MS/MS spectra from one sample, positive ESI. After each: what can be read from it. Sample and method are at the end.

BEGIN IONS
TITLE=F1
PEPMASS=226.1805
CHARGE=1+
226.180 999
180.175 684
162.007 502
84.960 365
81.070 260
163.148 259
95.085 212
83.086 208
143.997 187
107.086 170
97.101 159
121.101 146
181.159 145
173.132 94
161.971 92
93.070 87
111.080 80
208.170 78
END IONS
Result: Tentative composition C13H24NO2+. Estimated probability 0.80. RT 3.6 min.
Annotated peaks: 81.070 = C6H9+; 83.086 = C6H11+; 93.070 = C7H9+; 95.085 = C7H11+; 97.101 = C7H13+; 107.086 = C8H11+; 111.080 = C7H11O+; 121.101 = C9H13+; 163.148 = C12H19+ loss of CH5NO2; 173.132 = C13H17+ loss of 2 H2O + NH3; 180.175 = C12H22N+ loss of CH2O2; 181.159 = C12H21O+ loss of CH3NO; 208.170 = C13H22NO+ loss of H2O; 226.180 = precursor

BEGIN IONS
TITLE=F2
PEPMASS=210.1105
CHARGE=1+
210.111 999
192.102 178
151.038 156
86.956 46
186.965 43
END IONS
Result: The ion is C9H17NNaO3+. This ion alone may not settle the call. RT 2.5 min.

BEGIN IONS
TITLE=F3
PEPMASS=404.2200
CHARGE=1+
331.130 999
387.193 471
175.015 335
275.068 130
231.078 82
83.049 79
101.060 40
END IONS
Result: Reads as metal adduct ion. Estimated probability 0.57. RT 4.4 min.

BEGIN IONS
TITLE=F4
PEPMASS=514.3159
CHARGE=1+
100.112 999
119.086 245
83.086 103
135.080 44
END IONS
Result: Tentative composition C30H44NO6+. Estimated probability 0.81. RT 4.5 min.
Annotated peaks: 83.086 = C6H11+; 100.112 = C6H14N+; 119.086 = C9H11+; 135.080 = C9H11O+

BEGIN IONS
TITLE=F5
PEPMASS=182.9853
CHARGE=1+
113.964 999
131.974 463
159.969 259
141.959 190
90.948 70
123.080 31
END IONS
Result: Reads as inorganic or metal-containing ion. Estimated probability 0.80. RT 2.5 min.

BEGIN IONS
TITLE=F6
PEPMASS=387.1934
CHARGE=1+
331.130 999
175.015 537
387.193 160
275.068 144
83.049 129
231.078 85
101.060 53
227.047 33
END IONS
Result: Precursor loses C4H8 to 331.130. Tentative formulas, best first: C19H32O6P+ 0.56; C24H28NaO3+ 0.09. If C19H32O6P+: fragment formulas: 331.130 C15H24O6P+, 275.068 C11H16O6P+, 231.078 C10H16O4P+, 175.015 C6H8O4P+, 101.060 C5H9O2+, 83.049 C5H7O+. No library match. RT 4.4 min.

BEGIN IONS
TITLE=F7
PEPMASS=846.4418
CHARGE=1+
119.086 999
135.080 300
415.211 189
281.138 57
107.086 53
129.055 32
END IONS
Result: Low-mass fragments fit 135.080 C9H11O+, 119.086 C9H11+, 107.086 C8H11+. No formula scored well. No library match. RT 4.4 min.

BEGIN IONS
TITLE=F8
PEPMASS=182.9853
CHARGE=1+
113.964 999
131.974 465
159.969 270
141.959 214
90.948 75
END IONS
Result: Reads as inorganic or metal-containing ion. Estimated probability 0.80. RT 1.5 min.

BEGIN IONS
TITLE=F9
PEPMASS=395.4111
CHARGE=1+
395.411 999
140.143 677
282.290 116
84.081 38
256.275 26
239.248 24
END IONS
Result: Likely HALS: 61260-55-7, CC1(C)CC(NCCCCCCNC2CC(C)(C)NC(C)(C)C2)CC(C)(C)N1 (C24H50N4, [M+H]+). Estimated probability 0.74. RT 2.1 min.
Candidates for C24H50N4 [M+H]+, with the chance of each: HALS: 61260-55-7, CC1(C)CC(NCCCCCCNC2CC(C)(C)NC(C)(C)C2)CC(C)(C)N1, p=74%; CC1NC(C)(C)CC(NCCCCCCNC2CC(C)(C)NC(C)C2C)C1C, p=5%; something else, p=21%
Annotated peaks: 84.081 = C5H10N+ tetrahydropyridinium (piperidine type); 140.143 = C9H18N+ (piece *C1CC(C)(C)NC(C)(C)C1); 282.290 = C17H36N3+; 395.411 = precursor

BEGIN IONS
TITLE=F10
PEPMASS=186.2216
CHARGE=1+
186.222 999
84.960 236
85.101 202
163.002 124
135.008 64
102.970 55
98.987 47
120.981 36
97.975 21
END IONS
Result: The ion is C12H28N+. RT 4.1 min.

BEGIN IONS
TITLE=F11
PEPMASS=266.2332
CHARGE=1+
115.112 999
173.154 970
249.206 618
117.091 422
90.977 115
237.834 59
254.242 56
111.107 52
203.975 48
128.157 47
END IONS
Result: [M+NH4]+ of C13H28O4; best candidate, uncertain: Tri(propylene glycol) butyl ether, CCCCOCC(C)OCC(C)OCC(C)O. Class: Organooxygen compounds. Estimated probability 0.70. RT 3.8 min.
Candidates for C13H28O4 [M+NH4]+, with the chance of each: Tri(propylene glycol) butyl ether, CCCCOCC(C)OCC(C)OCC(C)O, p=70%; 3-[3-(3-butoxypropoxy)propoxy]propan-1-ol, CCCCOCCCOCCCOCCCO, p=8%; something else, p=22%
Annotated peaks: 115.112 = C7H15O+; 117.091 = C6H13O2+; 173.154 = C10H21O2+ loss of C3H11NO2; 249.206 = C13H29O4+ loss of NH3

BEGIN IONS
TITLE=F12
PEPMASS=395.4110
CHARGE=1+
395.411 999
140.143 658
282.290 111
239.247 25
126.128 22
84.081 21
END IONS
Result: Likely HALS: 61260-55-7, CC1(C)CC(NCCCCCCNC2CC(C)(C)NC(C)(C)C2)CC(C)(C)N1 (C24H50N4, [M+H]+). Estimated probability 0.74. RT 1.1 min.
Candidates for C24H50N4 [M+H]+, with the chance of each: HALS: 61260-55-7, CC1(C)CC(NCCCCCCNC2CC(C)(C)NC(C)(C)C2)CC(C)(C)N1, p=74%; CC1NC(C)(C)CC(NCCCCCCNC2CC(C)(C)NC(C)C2C)C1C, p=5%; something else, p=21%
Annotated peaks: 140.143 = C9H18N+ (piece *C1CC(C)(C)NC(C)(C)C1); 282.290 = C17H36N3+; 395.411 = precursor

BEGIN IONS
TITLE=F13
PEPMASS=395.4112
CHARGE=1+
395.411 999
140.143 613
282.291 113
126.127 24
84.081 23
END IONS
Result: Likely HALS: 61260-55-7, CC1(C)CC(NCCCCCCNC2CC(C)(C)NC(C)(C)C2)CC(C)(C)N1 (C24H50N4, [M+H]+). Estimated probability 0.74. RT 2.8 min.
Candidates for C24H50N4 [M+H]+, with the chance of each: HALS: 61260-55-7, CC1(C)CC(NCCCCCCNC2CC(C)(C)NC(C)(C)C2)CC(C)(C)N1, p=74%; CC1NC(C)(C)CC(NCCCCCCNC2CC(C)(C)NC(C)C2C)C1C, p=5%; something else, p=21%
Annotated peaks: 140.143 = C9H18N+ (piece *C1CC(C)(C)NC(C)(C)C1); 282.291 = C17H36N3+; 395.411 = precursor

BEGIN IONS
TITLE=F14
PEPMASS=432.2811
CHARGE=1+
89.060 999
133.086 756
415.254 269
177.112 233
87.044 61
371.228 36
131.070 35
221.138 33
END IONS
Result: Likely Nonaethylene glycol, OCCOCCOCCOCCOCCOCCOCCOCCOCCO (C18H38O10, [M+NH4]+). Class: Organooxygen compounds. Estimated probability 0.88. RT 2.4 min.
Candidates for C18H38O10 [M+NH4]+, with the chance of each: Nonaethylene glycol, OCCOCCOCCOCCOCCOCCOCCOCCOCCO, p=88%; something else, p=12%
Annotated peaks: 87.044 = C4H7O2+; 89.060 = C4H9O2+ (piece *CCOCCO); 133.086 = C6H13O3+ (piece *CCOCCOCCO); 177.112 = C8H17O4+ (piece *CCOCCOCCOCCO); 415.254 = C18H39O10+ loss of NH3

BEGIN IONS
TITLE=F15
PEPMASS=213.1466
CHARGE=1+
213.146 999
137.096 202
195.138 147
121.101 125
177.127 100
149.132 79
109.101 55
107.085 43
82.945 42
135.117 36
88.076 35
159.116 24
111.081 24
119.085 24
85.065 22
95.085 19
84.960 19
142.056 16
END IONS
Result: Low-mass fragments fit 149.132 C11H17+, 137.096 C9H13O+, 135.117 C10H15+, 121.101 C9H13+, 109.101 C8H13+, 107.085 C8H11+, 95.085 C7H11+. No formula scored well. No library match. RT 3.4 min.

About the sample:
Source: Tunicata
MS platform: Q Exactive
Preparation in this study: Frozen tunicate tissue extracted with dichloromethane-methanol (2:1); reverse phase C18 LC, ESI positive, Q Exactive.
Sample: material: tunicate tissue; extract: dichloromethane-methanol (2:1); strain: Didemnum sp 006 RSA SPN Brightorangecrust; method: C18 reverse phase, ESI positive, Q Exactive
Dataset: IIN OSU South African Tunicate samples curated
